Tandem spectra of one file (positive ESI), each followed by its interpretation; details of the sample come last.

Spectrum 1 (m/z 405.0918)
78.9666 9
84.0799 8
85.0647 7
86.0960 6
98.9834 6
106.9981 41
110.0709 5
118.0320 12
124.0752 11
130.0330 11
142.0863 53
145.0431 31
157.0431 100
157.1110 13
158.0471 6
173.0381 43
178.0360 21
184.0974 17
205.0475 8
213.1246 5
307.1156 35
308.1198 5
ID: Losses from the precursor: H3PO4 to 307.1156. Tentatively CSSCCNC(=O)CCNC(=O)C(O)C(C)(C)COP(=O)(O)O or a related isomer (C12H25N2O7PS2, [M+H]+). It comes off at 2.6 min.
Possible structures for C12H25N2O7PS2 [M+H]+ (probability): CSSCCNC(=O)CCNC(=O)C(O)C(C)(C)COP(=O)(O)O 42% | other 58%

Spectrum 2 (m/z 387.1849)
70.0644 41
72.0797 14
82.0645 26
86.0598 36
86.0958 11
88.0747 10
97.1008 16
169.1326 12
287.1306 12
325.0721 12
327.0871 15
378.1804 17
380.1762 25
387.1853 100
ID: Low-mass fragments fit 86.0598 C4H8NO+, 82.0645 C5H8N+, 70.0644 C4H8N+. Tentative formulas, best first: C20H27N4O2S+ 0.22. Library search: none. It comes off at 3.8 min.

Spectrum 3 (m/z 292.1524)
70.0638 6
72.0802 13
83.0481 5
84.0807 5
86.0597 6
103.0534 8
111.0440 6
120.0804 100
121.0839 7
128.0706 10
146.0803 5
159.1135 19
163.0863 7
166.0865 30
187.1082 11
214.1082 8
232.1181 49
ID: Low-mass fragments fit 166.0865 C9H12NO2+, 120.0804 C8H10N+, 72.0802 C4H10N+. Formula: undetermined. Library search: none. It comes off at 4.4 min.

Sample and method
Species: Burkholderia cenocepacia
MS platform: impact II
Medium: synthetic CF sputum medium (SCFM2)
Strain: J2315
Method: positive mode, impact II
Dataset: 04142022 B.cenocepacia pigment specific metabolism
Keywords: Burkholderia cenocepacia, pyomelanin, biotransformation, methylthiolation, SCFM2
Repository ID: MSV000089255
